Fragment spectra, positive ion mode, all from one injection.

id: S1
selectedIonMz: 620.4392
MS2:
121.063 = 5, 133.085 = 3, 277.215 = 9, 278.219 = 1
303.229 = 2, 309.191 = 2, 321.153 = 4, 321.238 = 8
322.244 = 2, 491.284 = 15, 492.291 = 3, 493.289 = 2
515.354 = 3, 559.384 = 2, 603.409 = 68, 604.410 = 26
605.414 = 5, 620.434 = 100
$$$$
[M+NH4]+ of C32H58O10; best candidate, uncertain: Igepal CA, CC(C)(C)CC(C)(C)c1ccc(OCCOCCOCCOCCOCCOCCOCCOCCOCCO)cc1. Estimated probability 0.52. RT 23.7 min.
Peak assignments: 121.063 C8H9O+ | 133.085 C6H13O3+ | 277.215 C18H29O2+ | 321.153 C14H25O8+ | 321.238 C20H33O3+ | 491.284 C24H43O10+ loss of C8H19N | 603.409 C32H59O10+ loss of NH3 | 620.434 precursor
Candidates for C32H58O10 [M+NH4]+, with the chance of each: 52% Igepal CA, CC(C)(C)CC(C)(C)c1ccc(OCCOCCOCCOCCOCCOCCOCCOCCOCCO)cc1 | 48% none of these

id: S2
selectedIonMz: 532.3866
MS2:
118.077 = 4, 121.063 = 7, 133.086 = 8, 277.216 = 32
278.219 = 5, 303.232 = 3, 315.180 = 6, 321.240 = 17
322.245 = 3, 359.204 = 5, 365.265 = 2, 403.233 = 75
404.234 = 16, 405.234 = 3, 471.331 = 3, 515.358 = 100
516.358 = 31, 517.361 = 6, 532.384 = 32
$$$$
[M+NH4]+ of C28H50O8; best candidate, uncertain: CC(C)(C)CC(C)(C)c1ccc(OCCOCCOCCOCCOCCOCCOCCO)cc1. Likely class: Benzene and substituted derivatives. Estimated probability 0.64. RT 23.9 min.
Peak assignments: 121.063 C8H9O+ | 277.216 C18H29O2+ | 315.180 C16H27O6+ | 359.204 C18H31O7+ loss of C10H23NO | 403.233 C20H35O8+ loss of C8H19N | 515.358 C28H51O8+ loss of NH3 | 532.384 precursor
Candidates for C28H50O8 [M+NH4]+, with the chance of each: 64% CC(C)(C)CC(C)(C)c1ccc(OCCOCCOCCOCCOCCOCCOCCO)cc1 | 3% CCCCCC(C)(C)c1ccc(OCCOCCOCCOCCOCCOCCOCCO)cc1 | 33% none of these

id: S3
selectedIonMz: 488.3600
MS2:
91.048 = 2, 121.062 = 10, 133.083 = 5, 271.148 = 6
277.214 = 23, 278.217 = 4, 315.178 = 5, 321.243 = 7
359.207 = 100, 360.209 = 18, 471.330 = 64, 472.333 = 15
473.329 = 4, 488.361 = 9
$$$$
Likely CC(C)(C)CC(C)(C)c1ccc(OCCOCCOCCOCCOCCOCCO)cc1 (C26H46O7, [M+NH4]+). Likely class: Benzene and substituted derivatives. Estimated probability 0.73. RT 23.9 min.
Peak assignments: 315.178 C16H27O6+ loss of C10H23NO | 359.207 C18H31O7+ (piece *c1ccc(OCCOCCOCCOCCOCCOCCO)cc1) | 471.330 C26H47O7+ loss of NH3 | 488.361 precursor
Candidates for C26H46O7 [M+NH4]+, with the chance of each: 73% CC(C)(C)CC(C)(C)c1ccc(OCCOCCOCCOCCOCCOCCO)cc1 | 27% none of these

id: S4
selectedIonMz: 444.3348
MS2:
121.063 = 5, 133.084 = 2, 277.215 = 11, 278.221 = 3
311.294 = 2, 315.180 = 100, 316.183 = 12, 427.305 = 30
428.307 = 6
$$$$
Likely CC(C)(C)CC(C)(C)c1ccc(OCCOCCOCCOCCOCCO)cc1 (C24H42O6, [M+NH4]+). Estimated probability 0.74. RT 24.0 min.
Peak assignments: 121.063 C8H9O+ | 315.180 C16H27O6+ (piece *c1ccc(OCCOCCOCCOCCOCCO)cc1) | 427.305 C24H43O6+ loss of NH3
Candidates for C24H42O6 [M+NH4]+, with the chance of each: 74% CC(C)(C)CC(C)(C)c1ccc(OCCOCCOCCOCCOCCO)cc1 | 26% none of these

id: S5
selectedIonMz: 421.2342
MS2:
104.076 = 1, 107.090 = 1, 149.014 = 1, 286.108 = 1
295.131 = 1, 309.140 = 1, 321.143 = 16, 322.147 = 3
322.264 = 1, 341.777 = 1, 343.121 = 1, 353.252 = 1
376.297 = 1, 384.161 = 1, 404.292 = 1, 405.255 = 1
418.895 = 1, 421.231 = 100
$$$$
[M+Na]+ of C18H39O7P; best candidate, uncertain: Tri(butoxyethyl)phosphate, CCCCOCCOP(=O)(OCCOCCCC)OCCOCCCC. Likely class: Organic phosphoric acids and derivatives. Another ion of the same compound would help confirm this. Estimated probability 0.57. RT 24.2 min.
Peak assignments: 321.143 C12H27NaO6P+ loss of C6H12O | 421.231 precursor

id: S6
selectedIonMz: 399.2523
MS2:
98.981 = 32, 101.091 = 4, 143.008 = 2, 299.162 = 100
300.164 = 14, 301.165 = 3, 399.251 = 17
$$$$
[M+H]+ of C18H39O7P; best candidate, uncertain: Tri(butoxyethyl)phosphate, CCCCOCCOP(=O)(OCCOCCCC)OCCOCCCC. Estimated probability 0.61. RT 24.3 min.
Peak assignments: 299.162 C12H28O6P+ loss of C6H12O | 399.251 precursor
Candidates for C18H39O7P [M+H]+, with the chance of each: 67% Tri(butoxyethyl)phosphate, CCCCOCCOP(=O)(OCCOCCCC)OCCOCCCC | 4% tris(3-propoxypropyl) phosphate, CCCOCCCOP(=O)(OCCCOCCC)OCCCOCCC | 29% none of these

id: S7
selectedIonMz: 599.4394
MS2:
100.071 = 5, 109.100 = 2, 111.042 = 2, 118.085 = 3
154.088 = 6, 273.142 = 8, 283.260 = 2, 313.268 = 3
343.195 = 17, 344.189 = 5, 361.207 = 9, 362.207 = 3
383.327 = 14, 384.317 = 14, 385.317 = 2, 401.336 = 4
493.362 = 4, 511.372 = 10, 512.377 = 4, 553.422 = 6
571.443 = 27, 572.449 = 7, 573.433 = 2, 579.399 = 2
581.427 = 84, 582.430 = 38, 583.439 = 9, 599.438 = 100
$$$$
Neutral losses: H2O to 581.427, CO to 571.443. Candidate ion formulas, none certain: C31H59N4O7+ (score 0.10, explains 89%). RT 24.8 min.

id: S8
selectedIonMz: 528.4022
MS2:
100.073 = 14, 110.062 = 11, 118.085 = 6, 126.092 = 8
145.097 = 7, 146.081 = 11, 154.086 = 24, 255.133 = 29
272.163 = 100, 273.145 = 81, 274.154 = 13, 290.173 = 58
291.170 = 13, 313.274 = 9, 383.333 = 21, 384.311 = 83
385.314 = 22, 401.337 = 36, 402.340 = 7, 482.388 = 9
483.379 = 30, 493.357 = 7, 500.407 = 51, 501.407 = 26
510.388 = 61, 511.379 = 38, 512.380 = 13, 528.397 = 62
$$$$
Ion C28H54N3O6+, likely [M+H]+ of C28H53N3O6; structure open. Estimated probability 0.80. RT 24.8 min.
Peak assignments: 118.085 C5H12NO2+ | 126.092 C7H12NO+ | 145.097 C6H13N2O2+ | 146.081 C6H12NO3+ | 154.086 C8H12NO2+ | 255.133 C12H19N2O4+ | 272.163 C17H22NO2+ | 274.154 C15H20N3O2+ | 313.274 C19H37O3+ | 383.333 C27H43O+ loss of CH11N3O5 | 384.311 C22H42NO4+ loss of C6H12N2O2 | 482.388 C27H52N3O4+ loss of CH2O2 | 483.379 C27H51N2O5+ loss of CH3NO | 493.357 C28H49N2O5+ loss of H2O + NH3 | 500.407 C27H54N3O5+ loss of CO | 510.388 C28H52N3O5+ loss of H2O | 528.397 precursor

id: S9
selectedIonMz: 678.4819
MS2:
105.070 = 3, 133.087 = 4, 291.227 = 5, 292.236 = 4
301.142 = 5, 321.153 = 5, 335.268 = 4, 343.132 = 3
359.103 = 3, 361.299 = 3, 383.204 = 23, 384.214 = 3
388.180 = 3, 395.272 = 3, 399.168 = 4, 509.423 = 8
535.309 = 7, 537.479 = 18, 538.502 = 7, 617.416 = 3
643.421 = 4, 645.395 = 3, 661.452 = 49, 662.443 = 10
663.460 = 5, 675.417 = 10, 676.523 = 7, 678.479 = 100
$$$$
Best ion formula, uncertain: C35H68NO11+. This scan alone may not settle the call. Estimated probability 0.88. RT 25.0 min.
Peak assignments: 105.070 C8H9+ | 301.142 C18H21O4+ | 321.153 C14H25O8+ | 335.268 C25H35+ | 388.180 C14H30NO11+ | 509.423 C31H57O5+ loss of C4H11NO6 | 535.309 C26H47O11+ loss of C9H21N | 661.452 C35H65O11+ loss of NH3 | 662.443 C34H64NO11+ loss of CH4 | 678.479 precursor

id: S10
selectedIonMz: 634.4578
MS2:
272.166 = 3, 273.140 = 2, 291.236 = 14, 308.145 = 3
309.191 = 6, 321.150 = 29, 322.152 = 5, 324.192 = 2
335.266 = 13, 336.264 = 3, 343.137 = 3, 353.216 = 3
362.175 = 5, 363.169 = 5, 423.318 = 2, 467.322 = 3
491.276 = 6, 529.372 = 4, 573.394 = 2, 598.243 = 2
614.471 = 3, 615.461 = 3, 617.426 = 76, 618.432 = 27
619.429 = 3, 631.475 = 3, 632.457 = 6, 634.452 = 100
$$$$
Tentatively Nonoxynol-9, CCCCCCCCCc1ccc(OCCOCCOCCOCCOCCOCCOCCOCCOCCO)cc1 or a related isomer (C33H60O10, [M+NH4]+). This scan alone may not settle the call. Estimated probability 0.69. RT 25.1 min.
Peak assignments: 309.191 C14H29O7+ | 529.372 C29H53O8+ loss of C4H11NO2 | 617.426 C33H61O10+ loss of NH3 | 634.452 precursor
Candidates for C33H60O10 [M+NH4]+, with the chance of each: 38% Nonoxynol-9, CCCCCCCCCc1ccc(OCCOCCOCCOCCOCCOCCOCCOCCOCCO)cc1 | 5% CCC(C)CCC(CC)c1ccc(OCCOCCOCCOCCOCCOCCOCCOCCOCCO)cc1 | 5% CCC(C)CC(C)(CC)c1ccc(OCCOCCOCCOCCOCCOCCOCCOCCOCCO)cc1 | 52% none of these

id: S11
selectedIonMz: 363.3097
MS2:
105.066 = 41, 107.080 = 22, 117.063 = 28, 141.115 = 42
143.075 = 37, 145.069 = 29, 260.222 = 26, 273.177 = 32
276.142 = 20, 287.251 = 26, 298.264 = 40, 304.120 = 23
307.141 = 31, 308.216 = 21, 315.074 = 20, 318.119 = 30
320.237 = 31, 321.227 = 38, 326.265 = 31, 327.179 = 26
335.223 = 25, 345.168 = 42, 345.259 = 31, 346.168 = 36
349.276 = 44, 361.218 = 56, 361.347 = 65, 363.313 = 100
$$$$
Low-mass fragments fit 117.063 C4H9N2O2+, 107.080 C3H11N2O2+. RT 25.4 min.

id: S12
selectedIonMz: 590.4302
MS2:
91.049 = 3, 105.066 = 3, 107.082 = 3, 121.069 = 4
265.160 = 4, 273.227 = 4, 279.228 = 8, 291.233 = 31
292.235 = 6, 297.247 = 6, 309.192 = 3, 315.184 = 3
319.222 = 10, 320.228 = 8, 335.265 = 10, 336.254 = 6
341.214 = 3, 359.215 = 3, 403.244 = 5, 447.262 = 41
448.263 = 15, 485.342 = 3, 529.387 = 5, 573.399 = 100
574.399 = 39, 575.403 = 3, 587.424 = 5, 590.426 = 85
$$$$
Best ion formula, uncertain: C31H60NO9+. Estimated probability 0.57. RT 25.5 min.
Peak assignments: 265.160 C19H21O+ | 279.228 C18H31O2+ | 291.233 C19H31O2+ | 319.222 C20H31O3+ | 447.262 C22H39O9+ loss of C9H21N | 573.399 C31H57O9+ loss of NH3 | 590.426 precursor
Candidates for C31H56O9 [M+NH4]+, with the chance of each: 13% CCCCCCCCCc1ccc(OCCOCCOCCOCCOCCOCCOCCOCCO)cc1 | 7% CCCCCCC(C)(C)c1ccc(OCCOCCOCCOCCOCCOCCOCCOCCO)cc1 | 80% none of these

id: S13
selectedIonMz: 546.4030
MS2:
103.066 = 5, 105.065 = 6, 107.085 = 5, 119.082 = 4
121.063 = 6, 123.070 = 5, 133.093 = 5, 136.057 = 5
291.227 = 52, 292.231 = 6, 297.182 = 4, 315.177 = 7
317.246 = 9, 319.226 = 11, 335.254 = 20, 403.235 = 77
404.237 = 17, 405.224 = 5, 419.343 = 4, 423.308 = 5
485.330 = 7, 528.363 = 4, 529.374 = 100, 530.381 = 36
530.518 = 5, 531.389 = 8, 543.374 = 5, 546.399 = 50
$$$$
Ion C29H56NO8+, likely [M+NH4]+ of C29H52O8; structure open. Estimated probability 0.85. RT 25.5 min.
Peak assignments: 107.085 C8H11+ | 121.063 C8H9O+ | 291.227 C19H31O2+ | 297.182 C20H25O2+ | 315.177 C16H27O6+ | 403.235 C20H35O8+ loss of C9H21N | 529.374 C29H53O8+ loss of NH3 | 546.399 precursor
Candidates for C29H52O8 [M+NH4]+, with the chance of each: 8% CCCCCCC(C)(C)c1ccc(OCCOCCOCCOCCOCCOCCOCCO)cc1 | 5% CCCCCCCCCc1ccc(OCCOCCOCCOCCOCCOCCOCCO)cc1 | 87% none of these

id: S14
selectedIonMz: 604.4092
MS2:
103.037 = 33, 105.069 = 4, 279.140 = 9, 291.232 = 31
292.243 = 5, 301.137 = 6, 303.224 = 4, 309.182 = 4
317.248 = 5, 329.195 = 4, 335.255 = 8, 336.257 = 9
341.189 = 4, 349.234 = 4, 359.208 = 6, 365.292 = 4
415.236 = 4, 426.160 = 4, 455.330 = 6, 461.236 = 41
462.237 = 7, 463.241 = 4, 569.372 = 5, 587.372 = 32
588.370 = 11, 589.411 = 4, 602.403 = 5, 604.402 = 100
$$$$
Neutral losses: H2O + NH3 to 569.372. Low-mass fragments fit 103.037 C4H7O3+. RT 25.5 min.

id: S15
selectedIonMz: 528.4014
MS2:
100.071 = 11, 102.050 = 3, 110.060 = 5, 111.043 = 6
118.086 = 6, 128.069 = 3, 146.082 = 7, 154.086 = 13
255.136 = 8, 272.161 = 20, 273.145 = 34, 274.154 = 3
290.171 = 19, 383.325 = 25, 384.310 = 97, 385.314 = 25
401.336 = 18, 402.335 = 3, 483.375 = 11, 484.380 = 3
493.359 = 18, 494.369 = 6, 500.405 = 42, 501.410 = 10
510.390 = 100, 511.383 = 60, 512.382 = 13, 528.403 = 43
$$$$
Ion C28H54N3O6+, likely [M+H]+ of C28H53N3O6; structure open. Estimated probability 0.82. RT 25.6 min.
Peak assignments: 110.060 C6H8NO+ | 111.043 C6H7O2+ | 118.086 C5H12NO2+ | 146.082 C6H12NO3+ | 154.086 C8H12NO2+ | 255.136 C17H19O2+ | 384.310 C22H42NO4+ loss of C6H12N2O2 | 483.375 C27H51N2O5+ loss of CH3NO | 493.359 C28H49N2O5+ loss of H2O + NH3 | 500.405 C27H54N3O5+ loss of CO | 510.390 C28H52N3O5+ loss of H2O | 528.403 precursor

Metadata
Sample origin: Bacteria (unidentified marine isolate)
MS platform: micrOTOF-Q II
Study design: Marine bacteria isolates were grown in A1 liquid medium and extracted with ethyl acetate for molecular networking. Isolates are annotated with insecticidal and cytotoxic activity and origin.
Insecticidal activity class: C
Medium: A1 liquid medium
Method: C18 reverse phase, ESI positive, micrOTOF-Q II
Material: bacterial culture extract
Extract: ethyl acetate
Study: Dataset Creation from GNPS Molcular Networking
